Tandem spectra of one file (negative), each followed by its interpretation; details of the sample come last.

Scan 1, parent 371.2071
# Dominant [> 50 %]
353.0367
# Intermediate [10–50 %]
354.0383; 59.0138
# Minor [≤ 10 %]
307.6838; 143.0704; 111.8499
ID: Composition C19H31O7-; not identified further. A better scan would help confirm this. Much of the strong signal is not assigned to this ion. The spectrum may be mixed. Observed at 1.3 min. Energy setting: 30.

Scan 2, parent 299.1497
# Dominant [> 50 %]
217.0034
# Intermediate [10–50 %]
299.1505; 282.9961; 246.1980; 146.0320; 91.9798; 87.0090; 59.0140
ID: Tentative composition C15H23O6-. Another ion of the same compound would help confirm this. The spectrum may be mixed. Observed at 1.4 min. Energy setting: 30.

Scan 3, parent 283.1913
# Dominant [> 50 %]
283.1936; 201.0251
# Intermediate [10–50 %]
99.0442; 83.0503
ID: Composition C16H27O4-; not identified further. A better scan would help confirm this. The spectrum may be mixed. Observed at 1.4 min. Energy setting: 30.

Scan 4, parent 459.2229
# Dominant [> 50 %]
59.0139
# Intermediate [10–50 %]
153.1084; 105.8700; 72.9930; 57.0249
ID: Tentative composition C22H35O10-. Another ion of the same compound would help confirm this. Confidence 0.79. The spectrum may be mixed. Observed at 1.3 min. Energy setting: 30.
Peak assignments: 59.0139 C2H3O2-; 72.9930 C2HO3-

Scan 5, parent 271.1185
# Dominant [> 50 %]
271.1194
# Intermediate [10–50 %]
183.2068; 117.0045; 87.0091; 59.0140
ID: Tentative composition C13H19O6-. Confidence 0.72. The spectrum may be mixed. Observed at 1.3 min. Energy setting: 30.
Peak assignments: 59.0140 C2H3O2-; 87.0091 C3H3O3-; 271.1194 precursor

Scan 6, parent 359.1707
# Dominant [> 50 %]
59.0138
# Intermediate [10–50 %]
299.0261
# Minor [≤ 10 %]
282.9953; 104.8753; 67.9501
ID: Tentative composition C17H27O8-. A better scan would help confirm this. Confidence 0.83. The spectrum may be mixed. Observed at 1.4 min. Energy setting: 30.
Peak assignments: 59.0138 C2H3O2-

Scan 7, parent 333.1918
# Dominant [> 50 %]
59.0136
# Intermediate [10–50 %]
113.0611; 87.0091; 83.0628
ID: Tentative composition C16H29O7-. A better scan would help confirm this. Confidence 0.88. The spectrum may be mixed. Observed at 1.3 min. Energy setting: 30.
Peak assignments: 59.0136 C2H3O2-; 87.0091 C3H3O3-; 113.0611 C6H9O2-

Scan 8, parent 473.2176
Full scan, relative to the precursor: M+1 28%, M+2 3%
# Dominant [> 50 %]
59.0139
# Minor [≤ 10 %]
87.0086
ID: Tentative composition C26H33O8-. A better scan would help confirm this. Confidence 0.82. Observed at 1.3 min. Energy setting: 30.
Peak assignments: 59.0139 C2H3O2-

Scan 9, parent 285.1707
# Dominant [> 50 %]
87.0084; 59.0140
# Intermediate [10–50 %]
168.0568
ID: Tentative composition C15H25O5-. Confidence 0.65. The spectrum may be mixed. Observed at 1.3 min. Energy setting: 30.
Peak assignments: 59.0140 C2H3O2-; 87.0084 C3H3O3-

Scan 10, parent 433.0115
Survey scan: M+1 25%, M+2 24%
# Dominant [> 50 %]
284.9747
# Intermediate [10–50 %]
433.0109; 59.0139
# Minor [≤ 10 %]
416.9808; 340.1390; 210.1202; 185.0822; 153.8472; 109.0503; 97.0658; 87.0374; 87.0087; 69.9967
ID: Not annotated. Observed at 1.3 min. Energy setting: 30.

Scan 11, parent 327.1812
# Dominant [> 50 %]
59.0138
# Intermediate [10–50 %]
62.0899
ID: Composition C17H27O6-; not identified further. A better scan would help confirm this. Confidence 0.91. The spectrum may be mixed. Observed at 1.3 min. Energy setting: 30.
Peak assignments: 59.0138 C2H3O2-

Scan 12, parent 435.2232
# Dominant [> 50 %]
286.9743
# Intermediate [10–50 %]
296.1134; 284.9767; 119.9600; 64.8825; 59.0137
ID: Tentative composition C20H35O10-. A better scan would help confirm this. Much of the strong signal is not assigned to this ion. The spectrum may be mixed. Observed at 1.3 min. Energy setting: 30.

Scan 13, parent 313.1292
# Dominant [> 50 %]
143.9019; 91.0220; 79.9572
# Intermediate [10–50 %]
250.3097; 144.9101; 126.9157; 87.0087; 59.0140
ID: Composition C15H21O7-; not identified further. Another ion of the same compound would help confirm this. Much of the strong signal is not assigned to this ion. The spectrum may be mixed. Observed at 1.3 min. Energy setting: 30.

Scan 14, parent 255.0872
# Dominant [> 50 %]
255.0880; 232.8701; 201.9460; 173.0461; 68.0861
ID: Composition C12H15O6-; not identified further. A better scan would help confirm this. The spectrum may be mixed. Observed at 1.4 min. Energy setting: 30.

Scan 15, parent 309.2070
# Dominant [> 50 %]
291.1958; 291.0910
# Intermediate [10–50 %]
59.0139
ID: Tentative composition C18H29O4-. Confidence 0.66. The spectrum may be mixed. Observed at 1.4 min. Energy setting: 30.
Peak assignments: 59.0139 C2H3O2-; 291.1958 C18H27O3-

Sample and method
MS platform: Thermo Orbitrap ID-X Tribrid
Method: negative mode lipidomics, C18
Run type: pooled QC
Sample: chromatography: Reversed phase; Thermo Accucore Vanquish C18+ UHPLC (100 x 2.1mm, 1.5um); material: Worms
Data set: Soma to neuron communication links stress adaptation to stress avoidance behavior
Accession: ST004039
